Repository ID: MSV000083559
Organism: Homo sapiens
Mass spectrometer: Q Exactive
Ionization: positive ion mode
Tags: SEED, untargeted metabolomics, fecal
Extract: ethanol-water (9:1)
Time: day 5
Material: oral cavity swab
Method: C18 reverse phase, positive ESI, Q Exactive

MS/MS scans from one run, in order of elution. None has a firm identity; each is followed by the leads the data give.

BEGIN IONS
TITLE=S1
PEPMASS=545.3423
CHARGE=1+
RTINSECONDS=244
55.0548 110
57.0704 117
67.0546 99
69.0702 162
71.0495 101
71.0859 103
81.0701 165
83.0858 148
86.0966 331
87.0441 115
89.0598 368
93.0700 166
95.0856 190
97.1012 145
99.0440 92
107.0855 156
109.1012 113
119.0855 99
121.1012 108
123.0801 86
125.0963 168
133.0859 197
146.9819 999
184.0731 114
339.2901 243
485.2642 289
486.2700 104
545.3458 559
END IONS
Low-mass fragments fit 121.1012 C9H13+, 119.0855 C9H11+, 109.1012 C8H13+, 107.0855 C8H11+, 97.1012 C7H13+, 95.0856 C7H11+, 93.0700 C7H9+, 89.0598 C4H9O2+, 87.0441 C4H7O2+, 86.0966 C5H12N+, 83.0858 C6H11+, 81.0701 C6H9+, 71.0859 C5H11+, 69.0702 C5H9+, 67.0546 C5H7+, 57.0704 C4H9+, 55.0548 C4H7+. Often a marker: 89.0598 (polyethylene glycol unit); isomers are possible. No formula scored well. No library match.

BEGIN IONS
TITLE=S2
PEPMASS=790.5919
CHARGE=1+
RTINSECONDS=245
57.0340 78 C3H5O+
59.0496 999 C3H7O+
115.0754 53 C6H11O2+
117.0911 357 C6H13O2+
175.1331 126 C9H19O3+
233.1747 34
447.3473 34
END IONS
Likely CC(O)COC(C)COC(C)COC(C)COC(C)COC(C)COC(C)COC(C)COC(C)COC(C)COC(C)COC(C)COC(C)CO (C39H80O14, [M+NH4]+). Class: Organooxygen compounds.
Candidates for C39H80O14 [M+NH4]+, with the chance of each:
- CC(O)COC(C)COC(C)COC(C)COC(C)COC(C)COC(C)COC(C)COC(C)COC(C)COC(C)COC(C)COC(C)CO (77%)
- none of these (23%)

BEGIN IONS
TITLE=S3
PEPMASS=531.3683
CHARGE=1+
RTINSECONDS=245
55.0548 71 C4H7+
57.0704 62 C4H9+
69.0702 141 C5H9+
71.0859 62 C5H11+
73.0288 57 C3H5O2+
81.0702 92 C6H9+
83.0857 118 C6H11+
87.0442 97 C4H7O2+
89.0598 316
93.0700 104 C7H9+
95.0492 66 C6H7O+
95.0856 101 C7H11+
97.1013 89 C7H13+
105.0336 105 C7H5O+
107.0858 87 C8H11+
109.1013 101 C8H13+
111.0805 70 C7H11O+
121.0650 78 C8H9O+
123.0805 84
125.0963 150 C8H13O+
133.0860 143
147.0803 60 C10H11O+
149.0599 565 C9H9O2+
151.1117 73 C10H15O+
227.1284 88 C12H19O4+
245.1372 64
349.1295 74
531.3673 999 C30H52NaO6+ (precursor)
END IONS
Likely formula C30H52O6 ([M+Na]+, ion C30H52NaO6+). A better scan would help confirm this.

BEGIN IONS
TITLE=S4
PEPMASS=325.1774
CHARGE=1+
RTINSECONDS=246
57.0704 43 C4H9+
81.0701 40 C6H9+
95.0857 43 C7H11+
98.9843 161 H4O4P+
109.1013 32
138.9792 381 C2H4O5P+
143.1069 51 C8H15O2+
149.0599 42 C9H9O2+
156.9899 999 C2H6O6P+
163.0755 32
213.0525 388 C6H14O6P+
269.1147 44 C10H22O6P+ (loss of C4H8)
END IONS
Likely formula C14H29O6P ([M+H]+, ion C14H30O6P+). Class: Organic phosphonic acids and derivatives.

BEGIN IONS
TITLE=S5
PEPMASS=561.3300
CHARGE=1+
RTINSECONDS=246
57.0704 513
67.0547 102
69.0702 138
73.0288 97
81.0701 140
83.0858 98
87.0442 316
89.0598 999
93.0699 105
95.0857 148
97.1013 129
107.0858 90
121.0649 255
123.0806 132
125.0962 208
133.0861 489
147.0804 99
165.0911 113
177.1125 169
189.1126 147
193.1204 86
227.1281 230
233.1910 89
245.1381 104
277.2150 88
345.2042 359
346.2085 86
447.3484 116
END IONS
Low-mass fragments fit 107.0858 C8H11+, 97.1013 C7H13+, 95.0857 C7H11+, 93.0699 C7H9+, 89.0598 C4H9O2+, 87.0442 C4H7O2+, 83.0858 C6H11+, 81.0701 C6H9+, 73.0288 C3H5O2+, 69.0702 C5H9+, 67.0547 C5H7+, 57.0704 C4H9+. Often a marker: 89.0598 (polyethylene glycol unit); isomers are possible. No formula scored well. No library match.

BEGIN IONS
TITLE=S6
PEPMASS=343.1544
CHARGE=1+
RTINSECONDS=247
105.0335 957 C7H5O+
106.0368 70
163.0753 999 C10H11O2+
164.0787 109
END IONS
[M+H]+ of C20H22O5; best candidate, uncertain: Di(propylene glycol) dibenzoate, CC(COCC(C)OC(=O)c1ccccc1)OC(=O)c1ccccc1. Class: Benzene and substituted derivatives.
Candidates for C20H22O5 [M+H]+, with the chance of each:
- Di(propylene glycol) dibenzoate, CC(COCC(C)OC(=O)c1ccccc1)OC(=O)c1ccccc1 (61%)
- 2-(2-benzoyloxypropoxy)propyl benzoate, CC(COC(=O)c1ccccc1)OCC(C)OC(=O)c1ccccc1 (11%)
- 3-(3-benzoyloxypropoxy)propyl benzoate, O=C(OCCCOCCCOC(=O)c1ccccc1)c1ccccc1 (10%)
- 2-(1-benzoyloxypropan-2-yloxy)propyl benzoate, CC(COC(=O)c1ccccc1)OC(C)COC(=O)c1ccccc1 (9%)
- none of these (9%)

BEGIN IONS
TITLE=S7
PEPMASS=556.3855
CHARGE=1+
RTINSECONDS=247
57.0704 94 C4H9+
59.0496 999 C3H7O+
71.0495 166 C4H7O+
71.0859 116 C5H11+
81.0701 119 C6H9+
83.0492 110 C5H7O+
85.0649 105 C5H9O+
89.0598 332
93.0700 204 C7H9+
95.0492 91 C6H7O+
95.0856 120 C7H11+
97.1013 97 C7H13+
99.0441 89 C5H7O2+
107.0856 230 C8H11+
109.0648 105 C7H9O+
109.1014 202 C8H13+
119.0857 87 C9H11+
121.0649 88 C8H9O+
123.0805 104
125.0962 328 C8H13O+
127.1118 240 C8H15O+
133.0860 129
143.1068 188 C8H15O2+
149.0965 91 C10H13O+
151.1114 84 C10H15O+
155.1072 85 C9H15O2+
193.1225 115 C12H17O2+
447.3480 97 C28H47O4+
END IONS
Ion formula probably C30H54NO8+. Another ion of the same compound would help confirm this.

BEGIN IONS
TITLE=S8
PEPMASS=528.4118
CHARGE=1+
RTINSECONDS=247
57.0704 182 C4H9+
59.0496 45 C3H7O+
71.0495 46 C4H7O+
71.0858 242 C5H11+
73.0651 68 C4H9O+
81.0702 53 C6H9+
83.0857 54 C6H11+
85.1014 207 C6H13+
87.0442 69 C4H7O2+
89.0598 999 C4H9O2+
93.0700 91 C7H9+
95.0856 63 C7H11+
97.1016 36
99.0442 57 C5H7O2+
107.0856 65 C8H11+
109.1013 66 C8H13+
111.0804 35
117.0912 52 C6H13O2+
121.1012 47 C9H13+
125.0963 52 C8H13O+
127.1121 42 C8H15O+
133.0861 470 C6H13O3+
149.1328 34
177.1126 144 C8H17O4+
229.2162 72 C14H29O2+
273.2407 45
447.3475 62
511.3857 49 C26H55O9+ (loss of NH3)
END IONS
[M+NH4]+ of C26H54O9; a weak lead is CCCCCCCCCCOCCOCCOCCOCCOCCOCCOCCOCCO or something close to it.
Candidates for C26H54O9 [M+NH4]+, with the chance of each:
- CCCCCCCCCCOCCOCCOCCOCCOCCOCCOCCOCCO (69%)
- none of these (31%)

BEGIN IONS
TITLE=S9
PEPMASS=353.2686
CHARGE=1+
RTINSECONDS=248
55.0549 54 C4H7+
57.0704 275 C4H9+
67.0546 114 C5H7+
69.0702 107 C5H9+
71.0859 302 C5H11+
73.0651 53 C4H9O+
81.0701 188 C6H9+
83.0857 89 C6H11+
85.1014 237 C6H13+
89.0598 999
93.0699 96 C7H9+
95.0856 205 C7H11+
99.0805 57 C6H11O+
105.0335 101 C7H5O+
107.0707 56 C4H11O3+
107.0855 106 C8H11+
109.1013 150 C8H13+
121.1012 93 C9H13+
123.1168 65 C9H15+
133.0861 333
135.1169 82 C10H15+
163.0758 115 C10H11O2+
169.1225 78 C10H17O2+
177.1128 71
195.1229 280
279.2309 70 C18H31O2+ (loss of C3H6O2)
335.2797 224
353.2693 90 C21H37O4+ (precursor)
END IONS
Likely formula C21H36O4 ([M+H]+, ion C21H37O4+).

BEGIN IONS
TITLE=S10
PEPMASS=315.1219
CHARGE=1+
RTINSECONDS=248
105.0336 174 C7H5O+ benzoyl
149.0600 999 C9H9O2+ (*CCOC(=O)c1ccccc1)
150.0633 104
END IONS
Likely Diethylene glycol dibenzoate, O=C(OCCOCCOC(=O)c1ccccc1)c1ccccc1 (C18H18O5, [M+H]+).
Candidates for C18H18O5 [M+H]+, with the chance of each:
- Diethylene glycol dibenzoate, O=C(OCCOCCOC(=O)c1ccccc1)c1ccccc1 (84%)
- none of these (16%)

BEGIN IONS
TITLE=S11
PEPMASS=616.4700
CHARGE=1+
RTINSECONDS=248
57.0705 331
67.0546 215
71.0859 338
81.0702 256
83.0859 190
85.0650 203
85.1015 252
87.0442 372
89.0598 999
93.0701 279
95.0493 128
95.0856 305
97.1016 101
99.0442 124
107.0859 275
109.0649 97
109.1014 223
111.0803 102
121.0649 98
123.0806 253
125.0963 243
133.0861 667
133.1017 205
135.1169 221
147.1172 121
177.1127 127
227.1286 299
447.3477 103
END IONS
Low-mass fragments fit 147.1172 C11H15+, 135.1169 C10H15+, 133.1017 C10H13+, 109.1014 C8H13+, 107.0859 C8H11+, 97.1016 C7H13+, 95.0856 C7H11+, 93.0701 C7H9+, 89.0598 C4H9O2+, 87.0442 C4H7O2+, 85.1015 C6H13+, 83.0859 C6H11+, 81.0702 C6H9+, 71.0859 C5H11+, 67.0546 C5H7+, 57.0705 C4H9+. Often a marker: 89.0598 (polyethylene glycol unit); isomers are possible. No formula scored well. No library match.

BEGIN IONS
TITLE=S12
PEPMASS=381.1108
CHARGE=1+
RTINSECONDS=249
69.0702 72 C5H9+
71.0494 69 C4H7O+
71.0858 69 C5H11+
81.0700 109 C6H9+
85.0648 71 C5H9O+
93.0700 116 C7H9+
95.0857 133 C7H11+
99.0441 57 C5H7O2+
99.0803 79 C6H11O+
105.0336 561 C7H5O+
105.0698 59 C8H9+
106.0369 250
107.0856 104 C8H11+
109.0649 76 C7H9O+
109.1012 121 C8H13+
111.0804 65 C7H11O+
119.0855 99 C9H11+
121.1014 78 C9H13+
125.0964 83 C8H13O+
127.1118 60 C8H15O+
133.1011 68 C10H13+
135.1171 61 C10H15+
147.1170 97 C11H15+
151.1113 66 C10H15O+
163.0756 999 C10H11O2+
164.0789 866
165.0813 71
381.1164 60
END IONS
Ion formula probably C20H22KO5+.

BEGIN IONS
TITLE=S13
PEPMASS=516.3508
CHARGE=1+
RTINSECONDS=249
57.0704 197 C4H9+
67.0547 123 C5H7+
69.0702 563 C5H9+
71.0859 106 C5H11+
73.0287 161 C3H5O2+
81.0700 145 C6H9+
83.0857 293 C6H11+
87.0441 325 C4H7O2+
89.0598 999
93.0701 233 C7H9+
95.0855 192 C7H11+
97.1013 172 C7H13+
102.0676 98
107.0856 152 C8H11+
109.1011 99 C8H13+
111.0805 96 C7H11O+
113.0961 90 C7H13O+
121.0649 271 C8H9O+
121.1012 104 C9H13+
125.0961 226 C8H13O+
125.1326 159 C9H17+
133.0861 518
135.0802 98 C9H11O+
147.0805 115 C10H11O+
165.0914 131 C10H13O2+
177.1124 157
189.1120 168 C9H17O4+
447.3474 110
END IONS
Ion formula probably C27H50NO8+. Another ion of the same compound would help confirm this.

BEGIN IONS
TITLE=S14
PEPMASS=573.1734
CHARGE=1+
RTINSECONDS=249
105.0334 12 C7H5O+
125.0962 11 C8H13O+
133.0860 5
149.0598 32 C9H9O2+
227.1281 5
233.0786 133 C11H14NaO4+
234.0823 14
381.0941 28 C19H18NaO7+
451.1375 25
573.1737 999 C30H30NaO10+ (precursor)
END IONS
Likely formula C30H30O10 ([M+Na]+, ion C30H30NaO10+).
Candidates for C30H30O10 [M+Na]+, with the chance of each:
- O=C(OCCOCCOC(=O)c1ccccc1C(=O)OCCOCCOC(=O)c1ccccc1)c1ccccc1 (in silico) (22%)
- none of these (78%)

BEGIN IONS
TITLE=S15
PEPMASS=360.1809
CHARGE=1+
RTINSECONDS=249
105.0336 393 C7H5O+
163.0756 999 C10H11O2+
164.0789 104
END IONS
[M+NH4]+ of C20H22O5; best candidate, uncertain: Di(propylene glycol) dibenzoate, CC(COCC(C)OC(=O)c1ccccc1)OC(=O)c1ccccc1.
Candidates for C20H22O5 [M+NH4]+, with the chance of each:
- Di(propylene glycol) dibenzoate, CC(COCC(C)OC(=O)c1ccccc1)OC(=O)c1ccccc1 (63%)
- 2-(2-benzoyloxypropoxy)propyl benzoate, CC(COC(=O)c1ccccc1)OCC(C)OC(=O)c1ccccc1 (14%)
- 2-(1-benzoyloxypropan-2-yloxy)propyl benzoate, CC(COC(=O)c1ccccc1)OC(C)COC(=O)c1ccccc1 (6%)
- 3-(3-benzoyloxypropoxy)propyl benzoate, O=C(OCCCOCCCOC(=O)c1ccccc1)c1ccccc1 (4%)
- none of these (13%)
